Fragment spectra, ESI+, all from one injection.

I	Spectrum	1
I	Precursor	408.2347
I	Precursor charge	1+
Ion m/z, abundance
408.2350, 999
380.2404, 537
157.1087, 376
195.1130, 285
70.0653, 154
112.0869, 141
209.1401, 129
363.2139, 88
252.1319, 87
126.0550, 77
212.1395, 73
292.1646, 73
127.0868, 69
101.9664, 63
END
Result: Ion C18H30N7O4+, likely [M+H]+ of C18H29N7O4; structure open. Likely class: Carboxylic acids and derivatives. This scan alone may not settle the call. Confidence 0.89. Observed at 2.2 min.
Peak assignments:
- 408.2350 C18H30N7O4+ precursor
- 380.2404 C17H30N7O3+ (CO lost)
- 363.2139 C17H27N6O3+ (CH3NO lost)
- 252.1319 C10H16N6O2+•
- 212.1395 C10H18N3O2+
- 209.1401 C10H17N4O+
- 195.1130 C10H15N2O2+
- 157.1087 C6H13N4O+
- 127.0868 C6H11N2O+
- 126.0550 C6H8NO2+
- 112.0869 C5H10N3+
- 70.0653 C4H8N+
Candidates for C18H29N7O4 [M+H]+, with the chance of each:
- N=C(N)NCCCC1NC(=O)C2CCCN2C(=O)C2CCCN2C(=O)CNC1=O (in silico) 11%
- N=C(N)NCCCC1NC(=O)CNC(=O)C2CCCN2C(=O)C2CCCN2C1=O (in silico) 4%
- none of these 85%

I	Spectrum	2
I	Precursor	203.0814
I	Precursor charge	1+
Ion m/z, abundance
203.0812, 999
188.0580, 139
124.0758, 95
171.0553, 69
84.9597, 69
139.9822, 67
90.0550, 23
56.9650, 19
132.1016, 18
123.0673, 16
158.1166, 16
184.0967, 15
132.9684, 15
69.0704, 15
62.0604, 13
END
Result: Tentative composition C11H11N2O2+. Observed at 0.6 min.

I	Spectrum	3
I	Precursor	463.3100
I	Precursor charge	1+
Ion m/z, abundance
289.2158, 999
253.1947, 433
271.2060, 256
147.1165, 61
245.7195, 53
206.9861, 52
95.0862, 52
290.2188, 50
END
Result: Fragments with one fitting formula: 147.1165 C11H15+, 95.0862 C7H11+. Tentative formulas, best first: C25H43N4O2S+ (79% of fragment height). Observed at 5.7 min.

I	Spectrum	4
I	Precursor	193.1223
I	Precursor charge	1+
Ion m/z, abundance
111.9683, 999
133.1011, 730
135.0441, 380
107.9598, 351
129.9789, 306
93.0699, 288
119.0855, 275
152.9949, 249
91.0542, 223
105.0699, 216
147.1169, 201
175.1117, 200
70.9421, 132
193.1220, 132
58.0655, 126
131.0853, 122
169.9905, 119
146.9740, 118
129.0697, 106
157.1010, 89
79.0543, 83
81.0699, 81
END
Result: Tentative composition C12H17O2+. This spectrum alone may not be enough to confirm it. Confidence 0.83. Observed at 6.6 min.
Peak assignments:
- 193.1220 C12H17O2+ precursor
- 175.1117 C12H15O+ (H2O lost)
- 157.1010 C12H13+ (2 H2O lost)
- 147.1169 C11H15+ (CH2O2 lost)
- 135.0441 C8H7O2+ (C4H10 lost)
- 133.1011 C10H13+ (C2H4O2 lost)
- 131.0853 C10H11+ (C2H6O2 lost)
- 129.0697 C10H9+ (C2H8O2 lost)
- 119.0855 C9H11+ (C3H6O2 lost)
- 105.0699 C8H9+ (C4H8O2 lost)
- 93.0699 C7H9+
- 91.0542 C7H7+
- 81.0699 C6H9+
- 79.0543 C6H7+

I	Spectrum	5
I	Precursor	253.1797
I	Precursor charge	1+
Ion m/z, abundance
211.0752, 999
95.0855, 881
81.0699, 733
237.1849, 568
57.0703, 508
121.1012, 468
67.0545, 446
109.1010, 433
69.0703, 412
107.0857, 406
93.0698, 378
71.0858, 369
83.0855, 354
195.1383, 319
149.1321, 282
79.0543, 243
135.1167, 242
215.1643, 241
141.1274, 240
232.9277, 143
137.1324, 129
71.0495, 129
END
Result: The ion is C15H25O3+. Confidence 1.00. Observed at 5.3 min.
Peak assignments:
- 215.1643 C12H23O3+ (C3H2 lost)
- 195.1383 C12H19O2+ (C3H6O lost)
- 149.1321 C11H17+
- 141.1274 C9H17O+
- 137.1324 C10H17+
- 135.1167 C10H15+
- 121.1012 C9H13+
- 109.1010 C8H13+
- 107.0857 C8H11+
- 95.0855 C7H11+
- 93.0698 C7H9+
- 83.0855 C6H11+
- 81.0699 C6H9+
- 79.0543 C6H7+
- 71.0858 C5H11+
- 71.0495 C4H7O+
- 69.0703 C5H9+
- 67.0545 C5H7+
- 57.0703 C4H9+
Candidates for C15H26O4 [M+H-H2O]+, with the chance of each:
- Ethylene brassylate, O=C1CCCCCCCCCCCC(=O)OCCO1 20%
- none of these 80%

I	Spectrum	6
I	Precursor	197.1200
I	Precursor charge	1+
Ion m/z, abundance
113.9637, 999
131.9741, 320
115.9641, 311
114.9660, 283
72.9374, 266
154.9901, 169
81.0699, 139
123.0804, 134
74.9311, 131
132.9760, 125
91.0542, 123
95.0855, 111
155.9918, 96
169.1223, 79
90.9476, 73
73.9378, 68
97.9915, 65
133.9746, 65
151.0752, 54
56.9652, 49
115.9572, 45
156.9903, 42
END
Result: Not annotated. Observed at 4.5 min.

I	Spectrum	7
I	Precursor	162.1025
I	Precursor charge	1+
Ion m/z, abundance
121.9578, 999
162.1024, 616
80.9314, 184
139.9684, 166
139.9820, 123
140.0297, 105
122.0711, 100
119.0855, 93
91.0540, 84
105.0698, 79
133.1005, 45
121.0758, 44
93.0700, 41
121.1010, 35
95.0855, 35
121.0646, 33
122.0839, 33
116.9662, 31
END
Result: Tentative composition C9H12N3+. This spectrum alone may not be enough to confirm it. Some main peaks are unassigned, so the spectrum may be mixed. Observed at 6.3 min.

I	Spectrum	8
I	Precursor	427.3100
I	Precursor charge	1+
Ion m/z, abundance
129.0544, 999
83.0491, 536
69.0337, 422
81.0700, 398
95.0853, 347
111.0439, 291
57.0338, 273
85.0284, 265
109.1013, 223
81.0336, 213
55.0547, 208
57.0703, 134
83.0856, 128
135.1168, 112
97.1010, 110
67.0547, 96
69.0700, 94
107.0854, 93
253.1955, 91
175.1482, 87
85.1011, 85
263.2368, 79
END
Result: Fragments with one fitting formula: 135.1168 C10H15+, 129.0544 C6H9O3+, 111.0439 C6H7O2+, 109.1013 C8H13+, 107.0854 C8H11+, 97.1010 C7H13+, 95.0853 C7H11+, 85.1011 C6H13+, 85.0284 C4H5O2+, 83.0856 C6H11+, 83.0491 C5H7O+, 81.0700 C6H9+, 81.0336 C5H5O+, 69.0700 C5H9+, 69.0337 C4H5O+, 67.0547 C5H7+, 57.0703 C4H9+, 57.0338 C3H5O+, 55.0547 C4H7+. Observed at 6.5 min.

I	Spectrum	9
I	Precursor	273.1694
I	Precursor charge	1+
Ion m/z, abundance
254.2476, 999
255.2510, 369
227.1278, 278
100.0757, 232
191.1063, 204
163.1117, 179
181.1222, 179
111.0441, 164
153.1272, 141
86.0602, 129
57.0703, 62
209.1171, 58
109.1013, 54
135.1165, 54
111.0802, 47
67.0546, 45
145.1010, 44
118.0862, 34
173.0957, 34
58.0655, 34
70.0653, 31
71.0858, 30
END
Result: The ion is C14H25O5+. Another ion of the same compound would help confirm this. Some main peaks are unassigned, so the spectrum may be mixed. Observed at 5.1 min.

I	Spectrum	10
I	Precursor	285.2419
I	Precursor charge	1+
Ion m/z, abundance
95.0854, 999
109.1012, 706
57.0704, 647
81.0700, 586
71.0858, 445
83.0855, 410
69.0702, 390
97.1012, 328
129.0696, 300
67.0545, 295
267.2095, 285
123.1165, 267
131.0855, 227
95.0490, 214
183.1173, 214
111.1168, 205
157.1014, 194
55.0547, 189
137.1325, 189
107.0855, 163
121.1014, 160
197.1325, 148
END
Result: Ion C17H33O3+, likely [M+H]+ of C17H32O3; structure open. Confidence 0.88. Observed at 6.7 min.
Peak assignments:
- 137.1325 C10H17+
- 131.0855 C10H11+
- 123.1165 C9H15+
- 121.1014 C9H13+
- 111.1168 C8H15+
- 109.1012 C8H13+
- 107.0855 C8H11+
- 97.1012 C7H13+
- 95.0854 C7H11+
- 95.0490 C6H7O+
- 83.0855 C6H11+
- 81.0700 C6H9+
- 71.0858 C5H11+
- 69.0702 C5H9+
- 67.0545 C5H7+
- 57.0704 C4H9+
- 55.0547 C4H7+
Candidates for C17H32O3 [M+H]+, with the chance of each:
- methyl 9-oxo-hexadecanoate, CCCCCCCC(=O)CCCCCCCC(=O)OC 30%
- methyl 12-oxohexadecanoate, CCCCC(=O)CCCCCCCCCCC(=O)OC 8%
- none of these 62%

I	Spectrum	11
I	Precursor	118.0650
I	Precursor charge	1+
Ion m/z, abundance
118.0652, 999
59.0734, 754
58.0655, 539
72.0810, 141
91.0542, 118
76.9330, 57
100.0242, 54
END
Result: The ion is C8H8N+. Observed at 0.8 min.

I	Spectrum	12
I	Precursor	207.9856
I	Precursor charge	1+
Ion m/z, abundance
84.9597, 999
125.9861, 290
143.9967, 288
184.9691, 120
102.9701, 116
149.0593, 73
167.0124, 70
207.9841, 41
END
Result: Likely inorganic or metal-containing ion. Confidence 0.80. Observed at 0.2 min.

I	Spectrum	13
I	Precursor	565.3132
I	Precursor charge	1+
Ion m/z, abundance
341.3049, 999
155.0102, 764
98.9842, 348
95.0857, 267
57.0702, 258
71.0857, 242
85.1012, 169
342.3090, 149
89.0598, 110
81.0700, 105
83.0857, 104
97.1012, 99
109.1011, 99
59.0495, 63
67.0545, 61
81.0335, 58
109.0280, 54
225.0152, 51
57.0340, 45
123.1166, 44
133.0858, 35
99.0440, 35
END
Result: Probably LPI 18:0, C27H53O12P, as [M+H-2H2O]+. Confidence 0.73. Observed at 6.8 min.
Peak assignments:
- 341.3049 C21H41O3+
- 225.0152 C6H10O7P+
- 155.0102 C3H8O5P+
- 123.1166 C9H15+
- 109.1011 C8H13+
- 109.0280 C6H5O2+
- 98.9842 H4O4P+
- 97.1012 C7H13+
- 95.0857 C7H11+
- 89.0598 C4H9O2+
- 85.1012 C6H13+
- 83.0857 C6H11+
- 81.0700 C6H9+
- 81.0335 C5H5O+
- 71.0857 C5H11+
- 67.0545 C5H7+
- 59.0495 C3H7O+
- 57.0702 C4H9+
- 57.0340 C3H5O+

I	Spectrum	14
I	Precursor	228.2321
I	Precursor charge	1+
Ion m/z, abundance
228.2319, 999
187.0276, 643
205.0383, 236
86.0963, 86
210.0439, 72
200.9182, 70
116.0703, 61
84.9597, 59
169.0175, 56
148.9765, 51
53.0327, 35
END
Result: Tentative composition C14H30NO+. This scan alone may not settle the call. Observed at 0.7 min.

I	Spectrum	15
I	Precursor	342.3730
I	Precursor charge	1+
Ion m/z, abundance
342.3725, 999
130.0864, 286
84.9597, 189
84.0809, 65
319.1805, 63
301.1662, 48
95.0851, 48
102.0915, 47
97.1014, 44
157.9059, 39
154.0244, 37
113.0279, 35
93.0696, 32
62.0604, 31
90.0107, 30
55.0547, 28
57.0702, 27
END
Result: Fragments with one fitting formula: 130.0864 C6H12NO2+, 102.0915 C5H12NO+, 97.1014 C7H13+, 95.0851 C7H11+, 93.0696 C7H9+, 84.0809 C5H10N+, 62.0604 C2H8NO+, 57.0702 C4H9+, 55.0547 C4H7+. Observed at 5.9 min.

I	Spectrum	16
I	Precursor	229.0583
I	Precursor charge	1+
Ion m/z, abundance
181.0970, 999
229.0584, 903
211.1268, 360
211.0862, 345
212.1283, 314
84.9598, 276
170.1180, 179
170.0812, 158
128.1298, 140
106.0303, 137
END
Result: Unassigned. Observed at 2.1 min.

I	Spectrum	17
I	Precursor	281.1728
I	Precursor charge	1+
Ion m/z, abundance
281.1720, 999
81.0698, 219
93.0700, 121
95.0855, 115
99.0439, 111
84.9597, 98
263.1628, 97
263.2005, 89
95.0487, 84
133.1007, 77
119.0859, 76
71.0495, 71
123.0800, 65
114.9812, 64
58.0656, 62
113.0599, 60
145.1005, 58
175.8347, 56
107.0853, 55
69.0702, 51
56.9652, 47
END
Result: Losses from the precursor: H2O to 263.1628. Fragments with one fitting formula: 145.1005 C11H13+, 133.1007 C10H13+, 113.0599 C6H9O2+, 107.0853 C8H11+, 99.0439 C5H7O2+, 95.0855 C7H11+, 81.0698 C6H9+, 71.0495 C4H7O+, 69.0702 C5H9+, 58.0656 C3H8N+. Tentative formulas, best first: C10H26N4O3P+ (77% of fragment height). Observed at 4.3 min.

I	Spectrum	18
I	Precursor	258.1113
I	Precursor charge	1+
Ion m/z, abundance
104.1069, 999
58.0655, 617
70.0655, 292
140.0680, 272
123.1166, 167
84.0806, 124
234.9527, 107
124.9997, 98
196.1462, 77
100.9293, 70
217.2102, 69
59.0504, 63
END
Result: Fragments with one fitting formula: 123.1166 C9H15+, 104.1069 C5H14NO+, 84.0806 C5H10N+, 70.0655 C4H8N+, 58.0655 C3H8N+. Tentative formulas, best first: C15H16NO3+ (58% of fragment height). Observed at 0.9 min.

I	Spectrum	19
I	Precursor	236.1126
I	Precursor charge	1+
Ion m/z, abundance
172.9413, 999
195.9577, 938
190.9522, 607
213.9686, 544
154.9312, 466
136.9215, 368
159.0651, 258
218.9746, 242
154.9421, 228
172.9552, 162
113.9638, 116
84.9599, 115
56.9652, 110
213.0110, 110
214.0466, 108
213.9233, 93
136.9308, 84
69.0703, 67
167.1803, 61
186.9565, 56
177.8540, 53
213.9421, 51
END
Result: Likely inorganic or metal-containing ion. Confidence 0.80. Observed at 1.2 min.

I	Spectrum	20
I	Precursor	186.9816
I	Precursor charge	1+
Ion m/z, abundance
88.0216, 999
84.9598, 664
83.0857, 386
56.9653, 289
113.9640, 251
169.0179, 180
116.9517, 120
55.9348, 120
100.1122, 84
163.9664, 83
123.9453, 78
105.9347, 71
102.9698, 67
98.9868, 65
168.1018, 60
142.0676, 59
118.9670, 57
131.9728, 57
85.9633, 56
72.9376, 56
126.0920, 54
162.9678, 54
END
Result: Likely inorganic or metal-containing ion. Confidence 0.80. Observed at 0.7 min.

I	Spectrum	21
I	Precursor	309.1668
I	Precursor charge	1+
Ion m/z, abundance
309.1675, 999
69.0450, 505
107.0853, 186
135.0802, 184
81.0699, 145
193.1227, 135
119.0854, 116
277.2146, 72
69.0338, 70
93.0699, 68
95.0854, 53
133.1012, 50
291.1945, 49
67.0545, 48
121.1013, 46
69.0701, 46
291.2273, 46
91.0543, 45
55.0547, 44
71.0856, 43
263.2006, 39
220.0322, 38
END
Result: Tentative composition C15H26NaO5+. Another ion of the same compound would help confirm this. Confidence 0.74. Observed at 5.6 min.
Peak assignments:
- 309.1675 C15H26NaO5+ precursor
- 193.1227 C12H17O2+
- 135.0802 C9H11O+
- 133.1012 C10H13+
- 121.1013 C9H13+
- 119.0854 C9H11+
- 107.0853 C8H11+
- 95.0854 C7H11+
- 93.0699 C7H9+
- 91.0543 C7H7+
- 81.0699 C6H9+
- 71.0856 C5H11+
- 69.0701 C5H9+
- 69.0338 C4H5O+
- 67.0545 C5H7+
- 55.0547 C4H7+

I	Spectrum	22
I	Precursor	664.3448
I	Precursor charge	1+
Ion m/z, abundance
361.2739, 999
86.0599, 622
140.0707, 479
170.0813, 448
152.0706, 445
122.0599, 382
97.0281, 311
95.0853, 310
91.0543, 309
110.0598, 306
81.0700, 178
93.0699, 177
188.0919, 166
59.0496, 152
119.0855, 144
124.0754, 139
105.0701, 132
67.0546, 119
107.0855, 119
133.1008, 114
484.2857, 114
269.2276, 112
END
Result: Ion C31H55NO12P+, likely [M+H]+ of C31H54NO12P; structure open. Confidence 0.89. Observed at 5.9 min.
Peak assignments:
- 361.2739 C23H37O3+
- 188.0919 C8H14NO4+
- 170.0813 C8H12NO3+
- 152.0706 C8H10NO2+
- 140.0707 C7H10NO2+
- 133.1008 C10H13+
- 124.0754 C7H10NO+
- 122.0599 C7H8NO+
- 119.0855 C9H11+
- 110.0598 C6H8NO+
- 107.0855 C8H11+
- 105.0701 C8H9+
- 97.0281 C5H5O2+
- 95.0853 C7H11+
- 93.0699 C7H9+
- 91.0543 C7H7+
- 86.0599 C4H8NO+
- 81.0700 C6H9+
- 67.0546 C5H7+
- 59.0496 C3H7O+
Candidates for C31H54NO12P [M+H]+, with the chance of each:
- CCCCCC=CCC=CCC=CCC=CCCCC(=O)OC(CO)COP(=O)(O)OCCNCC1(O)OCC(O)C(O)C1O (in silico) 14%
- CCCCCC=CCC=CCC=CCC=CCCCC(=O)OCC(O)COP(=O)(O)OCCNCC1(O)OCC(O)C(O)C1O (in silico) 8%
- none of these 78%

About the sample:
Source: Mus musculus
Acquired on: Q Exactive
Preparation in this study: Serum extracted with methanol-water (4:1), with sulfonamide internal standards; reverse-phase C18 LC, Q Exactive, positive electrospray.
This injection: extract: methanol-water (4:1); method: C18 reverse phase, positive mode, Q Exactive; treatment: sleep deprivation; material: serum; strain: C57BL/6N
Project: ONR Primary - plasma
Keywords: sleep, GNPS, plasma, metabolomics
MassIVE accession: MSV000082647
